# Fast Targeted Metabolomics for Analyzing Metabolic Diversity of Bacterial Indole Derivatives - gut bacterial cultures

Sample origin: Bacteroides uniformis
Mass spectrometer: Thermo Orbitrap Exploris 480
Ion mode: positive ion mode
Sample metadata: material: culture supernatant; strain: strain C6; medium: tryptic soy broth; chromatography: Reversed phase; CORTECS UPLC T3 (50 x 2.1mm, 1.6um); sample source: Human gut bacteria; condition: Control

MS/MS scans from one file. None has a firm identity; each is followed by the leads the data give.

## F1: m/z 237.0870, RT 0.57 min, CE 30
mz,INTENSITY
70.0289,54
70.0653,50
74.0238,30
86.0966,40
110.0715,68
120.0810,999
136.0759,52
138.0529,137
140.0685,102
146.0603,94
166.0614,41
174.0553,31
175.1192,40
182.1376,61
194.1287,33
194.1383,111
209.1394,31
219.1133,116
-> Likely formula C11H12N2O4 ([M+H]+, ion C11H13N2O4+).
Possible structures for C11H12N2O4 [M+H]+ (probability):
  NC(=O)C(=O)NC(Cc1ccccc1)C(=O)O (in silico) (0.10)
  something else (0.90)
Peak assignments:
  146.0603: C9H8NO+ (loss of C2H5NO3)
  136.0759: C8H10NO+
  120.0810: C8H10N+
  70.0653: C4H8N+
  70.0289: C3H4NO+

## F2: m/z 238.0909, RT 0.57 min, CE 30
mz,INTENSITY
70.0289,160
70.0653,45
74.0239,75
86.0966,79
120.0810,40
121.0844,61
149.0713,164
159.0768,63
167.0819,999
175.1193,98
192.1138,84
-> Best ion formula, uncertain: C11H13N2O4+. The selected precursor is its M+1 isotope peak.

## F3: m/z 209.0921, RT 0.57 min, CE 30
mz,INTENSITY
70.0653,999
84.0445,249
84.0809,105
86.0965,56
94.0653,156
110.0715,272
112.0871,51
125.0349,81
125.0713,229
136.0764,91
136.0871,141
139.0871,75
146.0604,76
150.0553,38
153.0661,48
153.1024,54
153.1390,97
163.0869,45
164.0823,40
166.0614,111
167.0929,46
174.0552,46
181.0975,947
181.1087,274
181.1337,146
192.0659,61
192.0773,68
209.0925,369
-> [M+H]+ of C10H12N2O3; best candidate, uncertain: Kynurenine, Nc1ccccc1C(=O)CC(N)C(=O)O.
Possible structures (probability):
  Kynurenine, Nc1ccccc1C(=O)CC(N)C(=O)O as [M+H]+ (0.62)
  Cyclo(Pro-Glu), O=C(O)CCC1NC(=O)C2CCCN2C1=O as [M+H-H2O]+ (0.05)
  something else (0.33)
Peak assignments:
  209.0925: C10H13N2O3+ (precursor)
  192.0659: C10H10NO3+ (loss of NH3)
  181.0975: C9H13N2O2+ (loss of CO)
  174.0552: C10H8NO2+ (loss of H2O + NH3)
  163.0869: C9H11N2O+ (loss of CH2O2)
  153.1024: C8H13N2O+ (loss of C2O2)
  153.0661: C7H9N2O2+ (loss of C3H4O)
  146.0604: C9H8NO+ (loss of CH5NO2)
  139.0871: C7H11N2O+ (loss of C3H2O2)
  136.0764: C8H10NO+ (loss of C2H3NO2)
  125.0713: C6H9N2O+ (loss of C4H4O2)
  125.0349: C5H5N2O2+ (loss of C5H8O)
  94.0653: C6H8N+
  84.0809: C5H10N+
  84.0445: C4H6NO+
  70.0653: C4H8N+

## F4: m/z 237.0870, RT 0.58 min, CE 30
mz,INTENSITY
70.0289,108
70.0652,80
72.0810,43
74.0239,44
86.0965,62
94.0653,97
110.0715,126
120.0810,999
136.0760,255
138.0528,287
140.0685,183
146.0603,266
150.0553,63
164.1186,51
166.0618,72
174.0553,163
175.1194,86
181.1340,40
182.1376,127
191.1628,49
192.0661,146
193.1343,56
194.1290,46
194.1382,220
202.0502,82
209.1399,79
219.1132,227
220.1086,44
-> Likely Formylkynurenine, NC(CC(=O)c1ccccc1NC=O)C(=O)O (C11H12N2O4, [M+H]+).
Possible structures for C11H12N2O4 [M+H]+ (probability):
  Formylkynurenine, NC(CC(=O)c1ccccc1NC=O)C(=O)O (0.73)
  4-(2-aminophenyl)-2-formamido-4-oxobutanoic acid, Nc1ccccc1C(=O)CC(NC=O)C(=O)O (0.11)
  something else (0.16)
Peak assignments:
  202.0502: C11H8NO3+ (loss of H2O + NH3)
  192.0661: C10H10NO3+ (loss of CH3NO)
  174.0553: C10H8NO2+ (loss of CH5NO2)
  150.0553: C8H8NO2+ (loss of C3H5NO2)
  146.0603: C9H8NO+ (loss of C2H5NO3)
  136.0760: C8H10NO+
  120.0810: C8H10N+
  94.0653: C6H8N+
  74.0239: C2H4NO2+
  70.0652: C4H8N+
  70.0289: C3H4NO+

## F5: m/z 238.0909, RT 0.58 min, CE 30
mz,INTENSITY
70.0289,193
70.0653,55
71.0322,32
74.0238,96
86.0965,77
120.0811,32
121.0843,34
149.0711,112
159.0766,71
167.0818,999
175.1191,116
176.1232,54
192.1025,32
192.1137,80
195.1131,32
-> Best ion formula, uncertain: C11H13N2O4+. The selected precursor is its M+1 isotope peak.

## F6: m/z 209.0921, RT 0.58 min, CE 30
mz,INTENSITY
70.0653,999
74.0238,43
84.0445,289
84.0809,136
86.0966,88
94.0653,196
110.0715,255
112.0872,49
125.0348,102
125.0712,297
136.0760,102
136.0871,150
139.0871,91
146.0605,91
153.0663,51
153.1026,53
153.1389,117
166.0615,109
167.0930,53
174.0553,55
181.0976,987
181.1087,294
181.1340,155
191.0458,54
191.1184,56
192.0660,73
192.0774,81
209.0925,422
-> [M+H]+ of C10H12N2O3; best candidate, uncertain: Kynurenine, Nc1ccccc1C(=O)CC(N)C(=O)O.
Possible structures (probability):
  Kynurenine, Nc1ccccc1C(=O)CC(N)C(=O)O as [M+H]+ (0.62)
  Cyclo(Pro-Glu), O=C(O)CCC1NC(=O)C2CCCN2C1=O as [M+H-H2O]+ (0.05)
  something else (0.33)
Peak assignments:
  209.0925: C10H13N2O3+ (precursor)
  192.0660: C10H10NO3+ (loss of NH3)
  181.0976: C9H13N2O2+ (loss of CO)
  174.0553: C10H8NO2+ (loss of H2O + NH3)
  153.1026: C8H13N2O+ (loss of C2O2)
  153.0663: C7H9N2O2+ (loss of C3H4O)
  146.0605: C9H8NO+ (loss of CH5NO2)
  139.0871: C7H11N2O+ (loss of C3H2O2)
  136.0760: C8H10NO+ (loss of C2H3NO2)
  125.0712: C6H9N2O+ (loss of C4H4O2)
  125.0348: C5H5N2O2+ (loss of C5H8O)
  94.0653: C6H8N+
  84.0809: C5H10N+
  84.0445: C4H6NO+
  74.0238: C2H4NO2+
  70.0653: C4H8N+

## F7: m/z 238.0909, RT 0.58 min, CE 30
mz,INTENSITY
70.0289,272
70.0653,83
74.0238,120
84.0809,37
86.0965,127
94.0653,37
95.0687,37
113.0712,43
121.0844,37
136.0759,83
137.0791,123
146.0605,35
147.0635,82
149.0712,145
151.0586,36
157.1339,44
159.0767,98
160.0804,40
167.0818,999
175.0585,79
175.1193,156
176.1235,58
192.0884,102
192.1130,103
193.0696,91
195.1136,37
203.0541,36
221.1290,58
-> [M+H]+ of C11H12N2O4; a weak lead is Formylkynurenine, NC(CC(=O)c1ccccc1NC=O)C(=O)O or something close to it. The selected precursor is its M+1 isotope peak.

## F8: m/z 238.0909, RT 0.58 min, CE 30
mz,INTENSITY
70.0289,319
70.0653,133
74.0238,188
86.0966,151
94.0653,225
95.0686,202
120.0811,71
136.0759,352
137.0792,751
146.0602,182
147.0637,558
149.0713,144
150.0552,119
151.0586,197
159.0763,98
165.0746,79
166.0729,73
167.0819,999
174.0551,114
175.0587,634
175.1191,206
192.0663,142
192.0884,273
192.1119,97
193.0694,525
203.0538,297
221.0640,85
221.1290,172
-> Best ion formula, uncertain: C11H13N2O4+. The selected precursor is its M+1 isotope peak.
